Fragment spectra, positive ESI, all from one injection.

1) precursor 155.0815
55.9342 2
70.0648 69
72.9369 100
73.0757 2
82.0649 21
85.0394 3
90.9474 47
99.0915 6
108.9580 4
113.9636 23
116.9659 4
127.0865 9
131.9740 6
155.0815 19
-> Ion formula probably C7H11N2O2+. Much of the strong signal is not assigned to this ion. RT = 63 s

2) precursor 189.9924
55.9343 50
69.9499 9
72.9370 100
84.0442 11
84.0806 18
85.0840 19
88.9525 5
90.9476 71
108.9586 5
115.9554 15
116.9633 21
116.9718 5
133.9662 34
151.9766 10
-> Reads as inorganic or metal-containing ion. Estimated probability 0.80. RT = 64 s

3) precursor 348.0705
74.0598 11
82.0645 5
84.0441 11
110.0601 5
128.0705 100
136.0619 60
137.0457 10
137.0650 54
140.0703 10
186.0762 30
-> Tentatively adenosine 5'-monophosphate, Nc1ncnc2c1ncn2C1OC(COP(=O)(O)O)C(O)C1O or a related isomer (C10H14N5O7P, [M+H]+). Estimated probability 0.65. RT = 65 s.
Structure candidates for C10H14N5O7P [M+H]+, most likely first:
  adenosine 5'-monophosphate, Nc1ncnc2c1ncn2C1OC(COP(=O)(O)O)C(O)C1O 0.21
  3'-AMP, Nc1ncnc2c1ncn2C1OC(CO)C(OP(=O)(O)O)C1O 0.07
  2'-Adenylic acid, Nc1ncnc2c1ncn2C1OC(CO)C(O)C1OP(=O)(O)O 0.07
  Nc1ncnc2c1ncn2C1OC(C(O)P(=O)(O)O)C(O)C1O 0.04
  Nc1ncnc2c1ncn2C1(O)OCC(OCP(=O)(O)O)C1O 0.04
  something else 0.57

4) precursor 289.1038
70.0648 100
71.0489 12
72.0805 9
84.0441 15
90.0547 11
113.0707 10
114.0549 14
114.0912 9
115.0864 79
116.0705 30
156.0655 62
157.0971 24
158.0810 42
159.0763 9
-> Neutral losses: C6H8O6 to 113.0707. Fragments with one fitting formula: 156.0655 C7H10NO3+, 115.0864 C5H11N2O+, 70.0648 C4H8N+. Tentative formulas, best first: C11H17N2O7+ (score 0.63, explains 97%). If right, neutral C11H16N2O7, [M+H]+. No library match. RT = 65 s

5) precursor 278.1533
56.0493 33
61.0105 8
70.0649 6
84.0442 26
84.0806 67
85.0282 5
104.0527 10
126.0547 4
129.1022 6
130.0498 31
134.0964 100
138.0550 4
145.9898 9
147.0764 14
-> Fragments with one fitting formula: 134.0964 C9H12N+, 84.0806 C5H10N+, 56.0493 C3H6N+. Tentative formulas, best first: C11H24N3O3S+ (score 0.38, explains 96%); C19H20NO+ (score 0.08, explains 53%). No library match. RT = 66 s

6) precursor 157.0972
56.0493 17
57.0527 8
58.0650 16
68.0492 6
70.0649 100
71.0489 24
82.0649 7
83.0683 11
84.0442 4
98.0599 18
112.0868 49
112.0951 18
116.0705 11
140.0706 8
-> Likely formula C7H12N2O2 ([M+H]+, ion C7H13N2O2+). Estimated probability 0.86. RT = 66 s

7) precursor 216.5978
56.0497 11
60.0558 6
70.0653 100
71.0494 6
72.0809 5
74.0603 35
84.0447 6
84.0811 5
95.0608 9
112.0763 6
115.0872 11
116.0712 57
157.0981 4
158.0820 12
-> Formula: undetermined. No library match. RT = 66 s

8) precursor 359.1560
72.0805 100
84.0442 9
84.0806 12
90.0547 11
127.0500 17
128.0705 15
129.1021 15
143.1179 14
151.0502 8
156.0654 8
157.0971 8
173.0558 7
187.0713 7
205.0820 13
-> Ion formula probably C14H23N4O7+. Estimated probability 0.57. RT = 67 s

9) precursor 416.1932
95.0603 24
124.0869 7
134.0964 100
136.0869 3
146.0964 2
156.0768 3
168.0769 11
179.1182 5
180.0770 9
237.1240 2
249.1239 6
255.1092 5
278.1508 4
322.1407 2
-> Ion formula probably C20H26N5O5+. Likely class: Carboxylic acids and derivatives. Estimated probability 0.73. RT = 68 s

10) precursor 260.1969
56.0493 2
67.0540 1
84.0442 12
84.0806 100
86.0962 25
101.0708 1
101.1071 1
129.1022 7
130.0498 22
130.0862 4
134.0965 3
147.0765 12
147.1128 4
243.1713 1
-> Likely H-Lys-Leu-OH, CC(C)CC(NC(=O)C(N)CCCCN)C(=O)O or a close isomer (C12H25N3O3, [M+H]+). Likely class: Carboxylic acids and derivatives. Estimated probability 0.76. RT = 69 s.
Structure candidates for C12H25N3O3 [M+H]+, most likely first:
  Lysyl-Isoleucine, CCC(C)C(NC(=O)C(N)CCCCN)C(=O)O 0.09
  isoleucyl-lysine, CCC(C)C(N)C(=O)NC(CCCCN)C(=O)O 0.05
  H-Lys-Leu-OH, CC(C)CC(NC(=O)C(N)CCCCN)C(=O)O 0.05
  6-amino-2-(2-aminohexanoylamino)hexanoic acid, CCCCC(N)C(=O)NC(CCCCN)C(=O)O 0.03
  something else 0.78

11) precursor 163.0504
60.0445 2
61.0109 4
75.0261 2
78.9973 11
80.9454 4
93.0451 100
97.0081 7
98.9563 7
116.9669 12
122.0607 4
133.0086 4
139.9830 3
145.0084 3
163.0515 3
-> Ion formula probably C8H7N2O2+. Estimated probability 0.81. RT = 71 s

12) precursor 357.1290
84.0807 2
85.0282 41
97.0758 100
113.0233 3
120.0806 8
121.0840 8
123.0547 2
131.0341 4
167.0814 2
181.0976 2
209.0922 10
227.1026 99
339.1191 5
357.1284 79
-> Fragments with one fitting formula: 120.0806 C8H10N+, 97.0758 C5H9N2+, 85.0282 C4H5O2+. Tentative formulas, best first: C15H21N2O8+ (score 0.70, explains 91%). If right, neutral C15H20N2O8, [M+H]+. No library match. RT = 71 s

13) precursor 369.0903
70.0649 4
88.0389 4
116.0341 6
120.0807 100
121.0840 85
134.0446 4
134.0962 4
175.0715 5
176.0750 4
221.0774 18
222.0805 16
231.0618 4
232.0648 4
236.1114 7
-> Fragments with one fitting formula: 120.0807 C8H10N+, 116.0341 C4H6NO3+. Formula: undetermined. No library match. RT = 72 s

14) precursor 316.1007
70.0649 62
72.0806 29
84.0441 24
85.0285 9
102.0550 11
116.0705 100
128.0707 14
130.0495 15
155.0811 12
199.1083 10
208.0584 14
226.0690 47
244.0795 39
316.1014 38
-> Tentatively N-Acetylmuramic Acid, CC(=O)NC1C(O)OC(CO)C(O)C1OC(C)C(=O)O or a related isomer (C11H19NO8, [M+Na]+). Likely class: Organooxygen compounds. Estimated probability 0.68. RT = 73 s.
Structure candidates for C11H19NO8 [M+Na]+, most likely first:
  N-Acetylmuramic Acid, CC(=O)NC1C(O)OC(CO)C(O)C1OC(C)C(=O)O 0.25
  something else 0.75

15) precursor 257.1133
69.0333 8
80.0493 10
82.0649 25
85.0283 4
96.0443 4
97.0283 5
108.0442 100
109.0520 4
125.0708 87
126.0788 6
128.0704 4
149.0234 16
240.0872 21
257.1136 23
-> Neutral losses: NH3 to 240.0872, C5H8O4 to 125.0708. [M+H]+ of C11H16N2O5; best candidate, uncertain: 1-(beta-Ribofuranosyl)-1,4-dihydronicotinamide, NC(=O)C1=CN(C2OC(CO)C(O)C2O)C=CC1. Estimated probability 0.52. RT = 75 s.
Structure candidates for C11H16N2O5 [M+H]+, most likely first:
  1-(beta-Ribofuranosyl)-1,4-dihydronicotinamide, NC(=O)C1=CN(C2OC(CO)C(O)C2O)C=CC1 0.52
  something else 0.48

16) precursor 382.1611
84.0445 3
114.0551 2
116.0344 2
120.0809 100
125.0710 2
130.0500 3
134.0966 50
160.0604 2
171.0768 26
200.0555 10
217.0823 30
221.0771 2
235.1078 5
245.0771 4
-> Tentatively Phe-Ser-Glu, NC(Cc1ccccc1)C(=O)NC(CO)C(=O)NC(CCC(=O)O)C(=O)O or a related isomer (C17H23N3O7, [M+H]+). Likely class: Carboxylic acids and derivatives. Estimated probability 0.50. RT = 75 s.
Structure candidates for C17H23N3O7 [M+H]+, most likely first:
  Phe-Glu-Ser, NC(Cc1ccccc1)C(=O)NC(CCC(=O)O)C(=O)NC(CO)C(=O)O 0.07
  Phe-Ser-Glu, NC(Cc1ccccc1)C(=O)NC(CO)C(=O)NC(CCC(=O)O)C(=O)O 0.06
  NC(Cc1ccccc1)C(=O)NC(CNC(CCC(=O)O)C(=O)O)C(=O)O (in silico) 0.04
  something else 0.83

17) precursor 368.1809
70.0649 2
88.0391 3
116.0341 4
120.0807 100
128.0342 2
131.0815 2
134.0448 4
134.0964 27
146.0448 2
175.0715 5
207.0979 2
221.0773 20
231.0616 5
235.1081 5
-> Fragments with one fitting formula: 134.0964 C9H12N+, 120.0807 C8H10N+. Tentative formulas, best first: C17H26N3O6+ (score 0.14, explains 100%). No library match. RT = 75 s

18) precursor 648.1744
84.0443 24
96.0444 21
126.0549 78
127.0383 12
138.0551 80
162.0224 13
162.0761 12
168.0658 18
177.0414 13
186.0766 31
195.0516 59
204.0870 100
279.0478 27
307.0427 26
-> Fragments with one fitting formula: 138.0551 C7H8NO2+, 126.0549 C6H8NO2+, 84.0443 C4H6NO+. Formula: undetermined. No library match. RT = 76 s

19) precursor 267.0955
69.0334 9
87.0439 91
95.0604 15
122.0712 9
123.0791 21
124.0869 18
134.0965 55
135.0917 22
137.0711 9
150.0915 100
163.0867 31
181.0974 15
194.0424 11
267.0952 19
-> Ion formula probably C10H16N2NaO5+. This ion alone may not settle the call. Estimated probability 0.62. RT = 76 s

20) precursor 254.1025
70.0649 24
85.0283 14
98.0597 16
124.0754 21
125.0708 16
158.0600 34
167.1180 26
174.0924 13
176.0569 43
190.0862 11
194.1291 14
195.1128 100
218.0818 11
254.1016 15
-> Neutral losses: 2 H2O to 218.0818, CH2O2 + H2O to 190.0862. Ion formula probably C12H16NO5+. A better scan would help confirm this. RT = 77 s

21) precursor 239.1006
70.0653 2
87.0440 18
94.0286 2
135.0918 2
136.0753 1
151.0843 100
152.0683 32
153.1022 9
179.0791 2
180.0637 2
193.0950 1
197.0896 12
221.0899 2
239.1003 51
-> Neutral losses: C2H2O to 197.0896. Likely 2,5-Bis(acetylamino)pentanoic acid, CC(=O)NCCCC(NC(C)=O)C(=O)O (C9H16N2O4, [M+Na]+). Likely class: Carboxylic acids and derivatives. Estimated probability 0.72. RT = 77 s.
Structure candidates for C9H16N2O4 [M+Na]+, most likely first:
  2,5-Bis(acetylamino)pentanoic acid, CC(=O)NCCCC(NC(C)=O)C(=O)O 0.72
  something else 0.28

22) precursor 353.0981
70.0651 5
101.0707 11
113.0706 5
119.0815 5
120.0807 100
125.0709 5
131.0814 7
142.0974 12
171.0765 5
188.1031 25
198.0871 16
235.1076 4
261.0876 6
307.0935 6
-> Ion formula probably C15H17N2O8+. A better scan would help confirm this. Estimated probability 0.89. RT = 78 s

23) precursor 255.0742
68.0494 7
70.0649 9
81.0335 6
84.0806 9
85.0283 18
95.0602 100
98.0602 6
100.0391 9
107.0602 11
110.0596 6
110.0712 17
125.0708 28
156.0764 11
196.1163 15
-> Likely formula C9H16N2O4 ([M+K]+, ion C9H16KN2O4+). This ion alone may not settle the call. Estimated probability 0.79. RT = 78 s

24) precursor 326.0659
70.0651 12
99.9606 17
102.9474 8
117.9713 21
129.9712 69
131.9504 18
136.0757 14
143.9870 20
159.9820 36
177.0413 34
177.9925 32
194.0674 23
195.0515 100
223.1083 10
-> Reads as inorganic or metal-containing ion. Estimated probability 0.80. RT = 78 s

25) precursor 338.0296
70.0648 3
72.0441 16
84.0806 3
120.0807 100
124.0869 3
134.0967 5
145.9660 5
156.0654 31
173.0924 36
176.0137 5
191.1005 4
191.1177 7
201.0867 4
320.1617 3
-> Fragments with one fitting formula: 156.0654 C7H10NO3+, 120.0807 C8H10N+, 72.0441 C3H6NO+. Formula: undetermined. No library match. RT = 80 s

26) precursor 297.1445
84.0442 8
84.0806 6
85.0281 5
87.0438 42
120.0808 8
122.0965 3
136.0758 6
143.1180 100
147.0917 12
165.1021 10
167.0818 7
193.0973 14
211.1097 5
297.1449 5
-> Neutral losses: C5H8O4 to 165.1021. Fragments with one fitting formula: 147.0917 C9H11N2+, 143.1180 C7H15N2O+, 87.0438 C4H7O2+. Tentative formulas, best first: C14H21N2O5+ (score 0.89, explains 84%). If right, neutral C14H20N2O5, [M+H]+. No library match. RT = 80 s

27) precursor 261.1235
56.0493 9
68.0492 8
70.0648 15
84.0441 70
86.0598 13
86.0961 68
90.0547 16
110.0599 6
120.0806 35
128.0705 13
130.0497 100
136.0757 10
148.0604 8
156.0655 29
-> Ion formula probably C14H17N2O3+. Estimated probability 0.52. RT = 81 s.
Structure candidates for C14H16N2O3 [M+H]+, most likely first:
  cyclo(tyrosyl-prolyl), O=C1NC(Cc2ccc(O)cc2)C(=O)N2CCCC12 0.14
  cyclo(-L-Phe-D-6-Hyp), O=C1C(Cc2ccccc2)N=C(O)C2(O)CCCN12 0.09
  cyclo(Phe-4-Hyp), O=C1C(Cc2ccccc2)N=C(O)C2CC(O)CN12 0.09
  something else 0.68

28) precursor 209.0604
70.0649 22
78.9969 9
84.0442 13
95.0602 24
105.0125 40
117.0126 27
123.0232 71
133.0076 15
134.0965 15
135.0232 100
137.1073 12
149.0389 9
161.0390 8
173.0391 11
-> Neutral losses: 2 H2O to 173.0391. Fragments with one fitting formula: 134.0965 C9H12N+, 95.0602 C5H7N2+, 70.0649 C4H8N+. Formula: undetermined. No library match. RT = 81 s

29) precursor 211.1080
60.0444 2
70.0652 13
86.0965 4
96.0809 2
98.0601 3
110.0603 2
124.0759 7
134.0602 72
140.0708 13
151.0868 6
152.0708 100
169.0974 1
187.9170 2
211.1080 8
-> [M+H]+ of C10H14N2O3; best candidate, uncertain: CC(=O)NCc1c(CO)cnc(C)c1O. Estimated probability 0.60. RT = 82 s.
Structure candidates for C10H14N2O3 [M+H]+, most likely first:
  CC(=O)NCc1c(CO)cnc(C)c1O 0.60
  CC(=O)NCc1c(C)cc(C)n(O)c1=O 0.04
  something else 0.36

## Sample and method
Species: Amycolatopsis japonicum
Instrument: Orbitrap ID-X
Study design: Spatial metabolomics of Amycolatopsis japonicum on agar plates interacting with different soil bacterial strains. The design compares a strain with a deletion of the EDDS biosynthesis gene with a strain of Sp44 as interaction partners, sampled at several positions on the plate.
Preparation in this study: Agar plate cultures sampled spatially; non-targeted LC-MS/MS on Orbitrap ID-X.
Setting: agar plate
Study: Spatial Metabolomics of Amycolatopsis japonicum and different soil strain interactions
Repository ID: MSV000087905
